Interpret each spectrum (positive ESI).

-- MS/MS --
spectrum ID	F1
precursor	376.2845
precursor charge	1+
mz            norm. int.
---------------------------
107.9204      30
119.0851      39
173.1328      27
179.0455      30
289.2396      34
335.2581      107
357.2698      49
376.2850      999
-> Fragments: 335.2581 C21H35O3+, 173.1328 C13H17+, 119.0851 C9H11+. Best ion formula, uncertain: C23H38NO3+. Estimated probability 0.80. It comes off at 4.9 min.

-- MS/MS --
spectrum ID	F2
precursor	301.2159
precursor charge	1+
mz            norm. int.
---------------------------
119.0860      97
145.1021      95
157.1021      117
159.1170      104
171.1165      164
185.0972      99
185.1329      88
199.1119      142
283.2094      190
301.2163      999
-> Peaks explained: 199.1119 C14H15O+, 171.1165 C13H15+, 159.1170 C12H15+, 157.1021 C12H13+, 145.1021 C11H13+, 119.0860 C9H11+. Best ion formula, uncertain: C20H29O2+. Estimated probability 0.88. It comes off at 4.4 min.
Candidates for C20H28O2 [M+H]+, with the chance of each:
- CC1(C)CCCC2(C)C1CCC13CC4OC=CC41C(=O)CC23 0.13
- something else 0.87

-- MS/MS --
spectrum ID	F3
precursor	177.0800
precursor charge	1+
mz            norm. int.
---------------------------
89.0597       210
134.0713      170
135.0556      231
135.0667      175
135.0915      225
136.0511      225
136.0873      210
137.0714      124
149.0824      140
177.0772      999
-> Main product ions: 136.0511 C6H6N3O+, 135.0556 C7H7N2O+. Best ion formula, uncertain: C8H9N4O+. Estimated probability 0.88. It comes off at 11.7 min.

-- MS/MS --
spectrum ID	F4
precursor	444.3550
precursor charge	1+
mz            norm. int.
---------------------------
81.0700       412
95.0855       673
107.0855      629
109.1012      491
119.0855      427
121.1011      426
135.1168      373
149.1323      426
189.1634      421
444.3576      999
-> Best ion formula, uncertain: C29H47O3+. The selected precursor is its M+1 isotope peak. Estimated probability 0.68. It comes off at 5.5 min.

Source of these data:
Organism or sample type: Rattus norvegicus
Instrument: Q Exactive
Sample metadata: material: cecum; setting: site MI; extract: 50% MeOH; method: C18 reverse phase, positive mode, Q Exactive
Project: CMI - SEED - Cecum Metabolomics
Accession: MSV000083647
